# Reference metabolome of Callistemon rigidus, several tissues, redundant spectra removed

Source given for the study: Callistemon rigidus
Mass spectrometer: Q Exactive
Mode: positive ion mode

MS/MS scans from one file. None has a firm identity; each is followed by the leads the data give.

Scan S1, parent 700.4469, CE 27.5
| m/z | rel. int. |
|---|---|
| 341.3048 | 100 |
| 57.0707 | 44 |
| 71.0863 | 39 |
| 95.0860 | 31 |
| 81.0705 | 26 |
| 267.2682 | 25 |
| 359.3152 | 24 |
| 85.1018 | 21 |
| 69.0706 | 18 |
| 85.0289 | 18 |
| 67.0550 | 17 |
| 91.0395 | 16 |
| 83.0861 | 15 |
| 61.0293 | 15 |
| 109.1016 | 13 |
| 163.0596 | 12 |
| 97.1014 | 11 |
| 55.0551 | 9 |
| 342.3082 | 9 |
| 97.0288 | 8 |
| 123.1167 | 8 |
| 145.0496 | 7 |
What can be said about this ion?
Tentative composition C33H66NO14+.
Fragment ions: 55.0551: C4H7+ | 57.0707: C4H9+ | 61.0293: C2H5O2+ | 67.0550: C5H7+ | 69.0706: C5H9+ | 71.0863: C5H11+ | 81.0705: C6H9+ | 83.0861: C6H11+ | 85.0289: C4H5O2+ | 85.1018: C6H13+ | 91.0395: C3H7O3+ | 95.0860: C7H11+ | 97.0288: C5H5O2+ | 97.1014: C7H13+ | 109.1016: C8H13+ | 123.1167: C9H15+ | 145.0496: C6H9O4+ | 163.0596: C6H11O5+ | 267.2682: C18H35O+ | 341.3048: C21H41O3+ | 359.3152: C21H43O4+

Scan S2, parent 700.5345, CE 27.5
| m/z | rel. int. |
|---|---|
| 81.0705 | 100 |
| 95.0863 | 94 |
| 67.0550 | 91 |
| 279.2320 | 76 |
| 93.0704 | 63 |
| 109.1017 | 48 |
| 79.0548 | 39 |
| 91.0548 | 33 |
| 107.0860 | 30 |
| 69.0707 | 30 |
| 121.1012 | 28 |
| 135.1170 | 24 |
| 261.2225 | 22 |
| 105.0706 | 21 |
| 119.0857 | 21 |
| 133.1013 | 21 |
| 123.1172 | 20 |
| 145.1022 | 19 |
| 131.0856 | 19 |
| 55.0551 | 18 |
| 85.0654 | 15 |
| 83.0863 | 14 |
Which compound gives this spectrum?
Small ions: 135.1170 C10H15+, 133.1013 C10H13+, 131.0856 C10H11+, 123.1172 C9H15+, 121.1012 C9H13+, 119.0857 C9H11+, 109.1017 C8H13+, 107.0860 C8H11+, 93.0704 C7H9+, 91.0548 C7H7+, 85.0654 C5H9O+, 81.0705 C6H9+, 79.0548 C6H7+. Possible markers: 91.0548 (benzyl or tropylium).

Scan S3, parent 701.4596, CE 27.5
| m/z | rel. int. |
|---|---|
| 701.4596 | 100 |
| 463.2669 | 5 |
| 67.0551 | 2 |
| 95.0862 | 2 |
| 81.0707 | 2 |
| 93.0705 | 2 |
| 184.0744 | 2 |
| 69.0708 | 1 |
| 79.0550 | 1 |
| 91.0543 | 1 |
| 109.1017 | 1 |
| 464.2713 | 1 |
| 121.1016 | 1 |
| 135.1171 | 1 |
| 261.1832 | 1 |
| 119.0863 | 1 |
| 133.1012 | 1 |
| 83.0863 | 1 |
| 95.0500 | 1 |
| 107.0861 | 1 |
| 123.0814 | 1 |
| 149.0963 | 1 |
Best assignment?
Small ions: 149.0963 C10H13O+, 135.1171 C10H15+, 133.1012 C10H13+, 121.1016 C9H13+, 109.1017 C8H13+, 107.0861 C8H11+, 95.0862 C7H11+, 93.0705 C7H9+, 91.0543 C7H7+. Possible markers: 91.0543 (benzyl or tropylium).

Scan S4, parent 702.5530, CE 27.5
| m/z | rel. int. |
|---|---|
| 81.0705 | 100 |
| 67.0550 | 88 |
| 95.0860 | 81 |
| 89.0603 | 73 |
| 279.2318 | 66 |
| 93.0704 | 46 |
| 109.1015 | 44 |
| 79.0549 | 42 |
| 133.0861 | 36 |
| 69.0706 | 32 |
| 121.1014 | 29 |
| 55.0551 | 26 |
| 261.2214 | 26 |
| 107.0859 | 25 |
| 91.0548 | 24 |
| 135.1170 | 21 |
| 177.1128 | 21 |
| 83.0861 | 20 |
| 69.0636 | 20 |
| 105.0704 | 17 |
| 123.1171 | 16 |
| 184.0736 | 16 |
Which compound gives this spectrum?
Small ions: 135.1170 C10H15+, 133.0861 C6H13O3+, 123.1171 C9H15+, 121.1014 C9H13+, 109.1015 C8H13+, 107.0859 C8H11+, 105.0704 C8H9+, 95.0860 C7H11+, 93.0704 C7H9+, 91.0548 C7H7+, 89.0603 C4H9O2+, 83.0861 C6H11+, 81.0705 C6H9+, 79.0549 C6H7+. Possible markers: 133.0861 (polyethylene glycol unit), 91.0548 (benzyl or tropylium), 89.0603 (polyethylene glycol unit).

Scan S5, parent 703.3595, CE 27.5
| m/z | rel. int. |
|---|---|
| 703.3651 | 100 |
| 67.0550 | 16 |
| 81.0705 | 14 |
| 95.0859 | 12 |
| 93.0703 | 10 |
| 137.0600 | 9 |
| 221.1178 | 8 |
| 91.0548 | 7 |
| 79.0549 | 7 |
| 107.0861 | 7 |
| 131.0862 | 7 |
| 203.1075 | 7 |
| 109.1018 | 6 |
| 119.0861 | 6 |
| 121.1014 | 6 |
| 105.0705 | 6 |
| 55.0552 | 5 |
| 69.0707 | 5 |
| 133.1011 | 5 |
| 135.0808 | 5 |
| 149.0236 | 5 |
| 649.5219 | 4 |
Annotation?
Small ions: 137.0600 C8H9O2+, 135.0808 C9H11O+, 133.1011 C10H13+, 131.0862 C10H11+, 121.1014 C9H13+, 119.0861 C9H11+, 109.1018 C8H13+, 107.0861 C8H11+, 105.0705 C8H9+, 95.0859 C7H11+, 93.0703 C7H9+, 91.0548 C7H7+, 81.0705 C6H9+. Possible markers: 91.0548 (benzyl or tropylium).

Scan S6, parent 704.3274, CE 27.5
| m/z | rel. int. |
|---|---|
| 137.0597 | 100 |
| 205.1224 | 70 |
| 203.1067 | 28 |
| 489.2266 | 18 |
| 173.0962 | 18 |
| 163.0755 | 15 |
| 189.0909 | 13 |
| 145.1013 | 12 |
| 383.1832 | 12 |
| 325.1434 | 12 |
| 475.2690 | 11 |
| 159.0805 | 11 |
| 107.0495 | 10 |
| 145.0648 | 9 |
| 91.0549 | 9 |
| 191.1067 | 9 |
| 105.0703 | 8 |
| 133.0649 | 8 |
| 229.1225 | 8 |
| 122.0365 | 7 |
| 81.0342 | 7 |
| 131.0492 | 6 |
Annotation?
Tentative composition C36H50NO13+.
Fragment ions: 81.0342: C5H5O+ | 91.0549: C7H7+ | 105.0703: C8H9+ | 107.0495: C7H7O+ | 131.0492: C9H7O+ | 133.0649: C9H9O+ | 137.0597: C8H9O2+ | 145.0648: C10H9O+ | 145.1013: C11H13+ | 159.0805: C11H11O+ | 163.0755: C10H11O2+ | 173.0962: C12H13O+ | 189.0909: C12H13O2+ | 191.1067: C12H15O2+ | 203.1067: C13H15O2+ | 205.1224: C13H17O2+ | 229.1225: C15H17O2+ | 325.1434: C20H21O4+ | 475.2690: C27H39O7+

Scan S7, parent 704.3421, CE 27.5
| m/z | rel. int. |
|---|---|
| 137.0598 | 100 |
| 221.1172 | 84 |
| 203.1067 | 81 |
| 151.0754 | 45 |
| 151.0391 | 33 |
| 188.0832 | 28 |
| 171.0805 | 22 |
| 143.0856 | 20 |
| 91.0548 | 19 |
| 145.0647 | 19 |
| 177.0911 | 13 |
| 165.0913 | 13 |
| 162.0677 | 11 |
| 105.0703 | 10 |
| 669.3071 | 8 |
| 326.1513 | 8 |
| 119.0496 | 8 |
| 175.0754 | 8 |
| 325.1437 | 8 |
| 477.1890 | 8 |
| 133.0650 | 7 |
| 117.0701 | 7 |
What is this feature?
Small ions: 165.0913 C10H13O2+, 143.0856 C11H11+, 117.0701 C9H9+, 105.0703 C8H9+, 91.0548 C7H7+. Possible markers: 91.0548 (benzyl or tropylium). Tentative formulas, best first: C40H50NO10+, score 0.33.

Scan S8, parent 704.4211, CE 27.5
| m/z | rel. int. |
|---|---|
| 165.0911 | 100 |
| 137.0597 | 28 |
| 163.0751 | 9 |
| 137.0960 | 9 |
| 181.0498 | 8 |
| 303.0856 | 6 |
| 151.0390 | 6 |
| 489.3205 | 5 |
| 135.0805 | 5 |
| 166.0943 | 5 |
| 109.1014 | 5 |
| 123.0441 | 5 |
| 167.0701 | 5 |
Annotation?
Tentative formulas, best first: C35H62NO13+, score 0.68. The first would be C35H58O13 as [M+NH4]+. If C35H62NO13+: fragments: 181.0498 C9H9O4+, 167.0701 C9H11O3+, 165.0911 C10H13O2+, 163.0751 C10H11O2+, 151.0390 C8H7O3+, 137.0960 C9H13O+, 137.0597 C8H9O2+, 135.0805 C9H11O+, 123.0441 C7H7O2+, 109.1014 C8H13+.

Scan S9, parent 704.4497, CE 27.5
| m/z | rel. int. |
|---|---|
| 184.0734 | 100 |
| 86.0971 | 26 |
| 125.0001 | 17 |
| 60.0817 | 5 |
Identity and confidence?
A weak lead: PC 28:3;O2, C36H66NO10P, [M+H]+.
Fragment ions: 60.0817: C3H10N+ | 86.0971: C5H12N+ | 125.0001: C2H6O4P+ | 184.0734: C5H15NO4P+

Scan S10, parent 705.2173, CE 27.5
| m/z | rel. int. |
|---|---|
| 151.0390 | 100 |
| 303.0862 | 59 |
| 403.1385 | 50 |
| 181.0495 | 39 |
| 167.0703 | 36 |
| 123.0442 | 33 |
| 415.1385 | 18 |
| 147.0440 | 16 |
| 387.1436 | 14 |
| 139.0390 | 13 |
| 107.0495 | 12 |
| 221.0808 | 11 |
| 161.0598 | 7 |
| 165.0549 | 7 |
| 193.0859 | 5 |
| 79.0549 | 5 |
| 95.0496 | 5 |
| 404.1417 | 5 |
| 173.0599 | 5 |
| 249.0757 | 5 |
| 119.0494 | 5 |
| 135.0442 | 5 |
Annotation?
Tentative formulas, best first: C37H37O14+, score 0.76. The first would be C37H36O14 as [M+H]+. If C37H37O14+: assigned ions: 415.1385 C22H23O8+, 403.1385 C21H23O8+, 387.1436 C21H23O7+, 303.0862 C16H15O6+, 249.0757 C13H13O5+, 221.0808 C12H13O4+, 193.0859 C11H13O3+, 181.0495 C9H9O4+, 173.0599 C11H9O2+, 167.0703 C9H11O3+, 165.0549 C9H9O3+, 161.0598 C10H9O2+, 151.0390 C8H7O3+, 147.0440 C9H7O2+, 139.0390 C7H7O3+, 135.0442 C8H7O2+, 123.0442 C7H7O2+, 119.0494 C8H7O+, 107.0495 C7H7O+, 95.0496 C6H7O+, 79.0549 C6H7+.

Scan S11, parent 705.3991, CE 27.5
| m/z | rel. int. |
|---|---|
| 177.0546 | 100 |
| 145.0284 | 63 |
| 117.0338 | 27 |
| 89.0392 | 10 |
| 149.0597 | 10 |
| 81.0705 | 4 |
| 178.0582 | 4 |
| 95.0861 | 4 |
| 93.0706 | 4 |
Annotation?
Ion C42H57O9+, likely [M+H]+ of C42H56O9; structure open.
Fragment ions: 81.0705: C6H9+ | 89.0392: C7H5+ | 93.0706: C7H9+ | 95.0861: C7H11+ | 117.0338: C8H5O+ | 145.0284: C9H5O2+ | 149.0597: C9H9O2+ | 177.0546: C10H9O3+

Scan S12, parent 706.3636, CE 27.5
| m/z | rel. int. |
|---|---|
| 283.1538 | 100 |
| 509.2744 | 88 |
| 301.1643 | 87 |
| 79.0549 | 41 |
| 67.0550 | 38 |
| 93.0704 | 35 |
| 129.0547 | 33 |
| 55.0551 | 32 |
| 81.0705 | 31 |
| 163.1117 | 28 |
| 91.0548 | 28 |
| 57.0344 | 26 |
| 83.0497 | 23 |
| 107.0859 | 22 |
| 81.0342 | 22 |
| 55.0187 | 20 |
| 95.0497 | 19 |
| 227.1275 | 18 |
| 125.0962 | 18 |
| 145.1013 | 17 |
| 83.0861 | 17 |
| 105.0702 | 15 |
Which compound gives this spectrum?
A weak lead: MGDG 24:5;O5, C33H52O15, [M+NH4]+.
Fragment ions: 55.0187: C3H3O+ | 55.0551: C4H7+ | 57.0344: C3H5O+ | 67.0550: C5H7+ | 79.0549: C6H7+ | 81.0342: C5H5O+ | 81.0705: C6H9+ | 83.0497: C5H7O+ | 83.0861: C6H11+ | 91.0548: C7H7+ | 93.0704: C7H9+ | 95.0497: C6H7O+ | 105.0702: C8H9+ | 107.0859: C8H11+ | 125.0962: C8H13O+ | 129.0547: C6H9O3+ | 145.1013: C11H13+ | 163.1117: C11H15O+ | 227.1275: C12H19O4+ | 283.1538: C15H23O5+ | 301.1643: C15H25O6+ | 509.2744: C27H41O9+

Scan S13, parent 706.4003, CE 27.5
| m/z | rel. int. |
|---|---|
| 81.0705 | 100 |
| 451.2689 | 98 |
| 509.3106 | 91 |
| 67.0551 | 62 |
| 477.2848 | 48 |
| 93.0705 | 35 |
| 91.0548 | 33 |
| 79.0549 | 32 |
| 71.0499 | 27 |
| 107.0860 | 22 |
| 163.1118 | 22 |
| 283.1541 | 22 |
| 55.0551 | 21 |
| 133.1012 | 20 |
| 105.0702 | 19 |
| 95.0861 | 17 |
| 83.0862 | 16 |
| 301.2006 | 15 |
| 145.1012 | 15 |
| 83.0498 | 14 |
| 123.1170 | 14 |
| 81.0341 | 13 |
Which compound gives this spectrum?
A weak lead: MGDG 25:4;O4, C34H56O14, [M+NH4]+.
Fragment ions: 55.0551: C4H7+ | 67.0551: C5H7+ | 71.0499: C4H7O+ | 79.0549: C6H7+ | 81.0341: C5H5O+ | 81.0705: C6H9+ | 83.0498: C5H7O+ | 83.0862: C6H11+ | 91.0548: C7H7+ | 93.0705: C7H9+ | 95.0861: C7H11+ | 105.0702: C8H9+ | 107.0860: C8H11+ | 123.1170: C9H15+ | 133.1012: C10H13+ | 145.1012: C11H13+ | 163.1118: C11H15O+ | 283.1541: C15H23O5+ | 301.2006: C16H29O5+ | 451.2689: C25H39O7+ | 509.3106: C28H45O8+

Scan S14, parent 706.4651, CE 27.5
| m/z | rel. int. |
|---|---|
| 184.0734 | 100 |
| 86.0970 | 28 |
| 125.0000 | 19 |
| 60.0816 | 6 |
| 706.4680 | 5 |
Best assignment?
The ion is C36H69NO10P+. Class: Glycerophospholipids.
Fragment ions: 60.0816: C3H10N+ | 86.0970: C5H12N+ | 125.0000: C2H6O4P+ | 184.0734: C5H15NO4P+ | 706.4680: C36H69NO10P+ (precursor)

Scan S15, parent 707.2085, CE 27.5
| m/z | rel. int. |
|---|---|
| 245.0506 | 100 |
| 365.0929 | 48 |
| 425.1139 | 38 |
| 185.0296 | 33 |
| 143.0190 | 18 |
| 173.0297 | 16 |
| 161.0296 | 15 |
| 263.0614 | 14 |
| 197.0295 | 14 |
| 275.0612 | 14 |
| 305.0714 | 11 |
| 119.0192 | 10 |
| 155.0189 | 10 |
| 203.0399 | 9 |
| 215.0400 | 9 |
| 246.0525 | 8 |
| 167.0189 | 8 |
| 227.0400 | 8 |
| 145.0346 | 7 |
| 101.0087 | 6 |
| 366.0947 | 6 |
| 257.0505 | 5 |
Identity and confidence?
Tentative formulas, best first: C35H35N2O14+, score 0.16.

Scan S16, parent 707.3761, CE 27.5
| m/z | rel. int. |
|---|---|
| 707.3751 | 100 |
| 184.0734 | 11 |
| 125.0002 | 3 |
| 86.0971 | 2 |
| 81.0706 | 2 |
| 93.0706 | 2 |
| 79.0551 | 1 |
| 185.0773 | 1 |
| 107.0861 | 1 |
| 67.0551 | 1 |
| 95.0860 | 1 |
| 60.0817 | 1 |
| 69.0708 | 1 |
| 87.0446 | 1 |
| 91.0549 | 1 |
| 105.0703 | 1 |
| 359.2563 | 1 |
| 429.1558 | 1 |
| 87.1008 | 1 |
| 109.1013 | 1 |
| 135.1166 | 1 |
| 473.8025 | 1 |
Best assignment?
Small ions: 135.1166 C10H15+, 109.1013 C8H13+, 107.0861 C8H11+, 105.0703 C8H9+, 95.0860 C7H11+, 93.0706 C7H9+, 91.0549 C7H7+, 87.0446 C4H7O2+, 86.0971 C5H12N+.

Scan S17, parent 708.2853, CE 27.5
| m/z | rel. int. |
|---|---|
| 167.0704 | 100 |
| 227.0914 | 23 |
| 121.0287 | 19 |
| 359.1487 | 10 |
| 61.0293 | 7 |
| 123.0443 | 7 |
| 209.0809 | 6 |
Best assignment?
Tentative composition C34H46NO15+.
Fragment ions: 61.0293: C2H5O2+ | 121.0287: C7H5O2+ | 123.0443: C7H7O2+ | 167.0704: C9H11O3+ | 209.0809: C11H13O4+ | 227.0914: C11H15O5+ | 359.1487: C20H23O6+

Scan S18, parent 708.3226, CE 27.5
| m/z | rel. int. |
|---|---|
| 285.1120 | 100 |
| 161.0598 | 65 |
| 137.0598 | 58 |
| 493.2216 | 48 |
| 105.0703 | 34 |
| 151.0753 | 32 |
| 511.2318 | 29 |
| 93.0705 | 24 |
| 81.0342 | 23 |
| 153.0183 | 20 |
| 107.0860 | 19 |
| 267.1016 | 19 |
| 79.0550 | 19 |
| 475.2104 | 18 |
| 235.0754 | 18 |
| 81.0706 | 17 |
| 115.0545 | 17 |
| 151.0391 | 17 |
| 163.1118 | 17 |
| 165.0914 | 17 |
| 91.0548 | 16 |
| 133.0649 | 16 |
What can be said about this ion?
Small ions: 165.0914 C10H13O2+, 163.1118 C11H15O+, 115.0545 C9H7+, 107.0860 C8H11+, 105.0703 C8H9+, 93.0705 C7H9+, 91.0548 C7H7+, 81.0706 C6H9+. Possible markers: 91.0548 (benzyl or tropylium).

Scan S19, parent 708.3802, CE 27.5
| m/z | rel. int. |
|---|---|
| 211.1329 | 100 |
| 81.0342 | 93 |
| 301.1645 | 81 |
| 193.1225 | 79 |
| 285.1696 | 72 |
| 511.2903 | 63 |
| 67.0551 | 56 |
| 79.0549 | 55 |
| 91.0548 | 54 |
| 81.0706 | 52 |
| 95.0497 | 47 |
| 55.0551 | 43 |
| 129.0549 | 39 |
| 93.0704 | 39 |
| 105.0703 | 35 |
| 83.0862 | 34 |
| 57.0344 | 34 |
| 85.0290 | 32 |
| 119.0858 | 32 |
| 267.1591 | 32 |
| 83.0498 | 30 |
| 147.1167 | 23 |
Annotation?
Ion C33H58NO15+, likely [M+NH4]+ of C33H54O15; structure open.
Fragment ions: 55.0551: C4H7+ | 57.0344: C3H5O+ | 67.0551: C5H7+ | 79.0549: C6H7+ | 81.0342: C5H5O+ | 81.0706: C6H9+ | 83.0498: C5H7O+ | 83.0862: C6H11+ | 85.0290: C4H5O2+ | 91.0548: C7H7+ | 93.0704: C7H9+ | 95.0497: C6H7O+ | 105.0703: C8H9+ | 119.0858: C9H11+ | 129.0549: C6H9O3+ | 147.1167: C11H15+ | 193.1225: C12H17O2+ | 211.1329: C12H19O3+ | 267.1591: C15H23O4+ | 285.1696: C15H25O5+ | 301.1645: C15H25O6+ | 511.2903: C27H43O9+

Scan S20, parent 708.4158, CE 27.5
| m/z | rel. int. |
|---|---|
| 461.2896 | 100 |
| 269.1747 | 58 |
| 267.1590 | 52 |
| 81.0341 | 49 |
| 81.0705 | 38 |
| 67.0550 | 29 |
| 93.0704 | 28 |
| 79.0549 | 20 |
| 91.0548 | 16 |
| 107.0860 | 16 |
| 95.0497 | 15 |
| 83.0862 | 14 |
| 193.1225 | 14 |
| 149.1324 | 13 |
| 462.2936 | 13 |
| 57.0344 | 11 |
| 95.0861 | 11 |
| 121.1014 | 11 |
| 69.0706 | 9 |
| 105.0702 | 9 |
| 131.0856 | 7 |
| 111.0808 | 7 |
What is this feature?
Tentative composition C34H62NO14+.
Fragment ions: 57.0344: C3H5O+ | 67.0550: C5H7+ | 69.0706: C5H9+ | 79.0549: C6H7+ | 81.0341: C5H5O+ | 81.0705: C6H9+ | 83.0862: C6H11+ | 91.0548: C7H7+ | 93.0704: C7H9+ | 95.0497: C6H7O+ | 95.0861: C7H11+ | 105.0702: C8H9+ | 107.0860: C8H11+ | 111.0808: C7H11O+ | 121.1014: C9H13+ | 131.0856: C10H11+ | 149.1324: C11H17+ | 193.1225: C12H17O2+ | 267.1590: C15H23O4+ | 269.1747: C15H25O4+

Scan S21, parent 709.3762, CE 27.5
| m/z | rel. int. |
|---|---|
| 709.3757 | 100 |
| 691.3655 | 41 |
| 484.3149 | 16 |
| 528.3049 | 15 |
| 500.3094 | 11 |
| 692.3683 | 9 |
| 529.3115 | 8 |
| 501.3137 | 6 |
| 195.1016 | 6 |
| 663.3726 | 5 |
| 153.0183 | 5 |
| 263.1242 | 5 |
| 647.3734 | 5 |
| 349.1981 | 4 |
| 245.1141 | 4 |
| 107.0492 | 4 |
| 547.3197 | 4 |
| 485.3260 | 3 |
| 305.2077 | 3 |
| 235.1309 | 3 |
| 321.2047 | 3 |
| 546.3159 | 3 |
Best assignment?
Losses from the precursor: H2O to 691.3655, CH2O2 to 663.3726. Small ions: 107.0492 C7H7O+.

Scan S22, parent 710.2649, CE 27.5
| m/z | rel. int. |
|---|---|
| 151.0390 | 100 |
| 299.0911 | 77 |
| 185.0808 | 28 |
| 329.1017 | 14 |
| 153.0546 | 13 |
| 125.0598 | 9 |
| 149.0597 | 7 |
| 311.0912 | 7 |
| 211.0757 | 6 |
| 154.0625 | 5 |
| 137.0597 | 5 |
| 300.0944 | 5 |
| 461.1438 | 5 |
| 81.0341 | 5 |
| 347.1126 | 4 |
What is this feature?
Tentative composition C33H44NO16+.
Fragment ions: 81.0341: C5H5O+ | 125.0598: C7H9O2+ | 137.0597: C8H9O2+ | 149.0597: C9H9O2+ | 151.0390: C8H7O3+ | 153.0546: C8H9O3+ | 185.0808: C9H13O4+ | 211.0757: C14H11O2+ | 299.0911: C17H15O5+ | 311.0912: C18H15O5+ | 329.1017: C18H17O6+ | 347.1126: C18H19O7+ | 461.1438: C23H25O10+
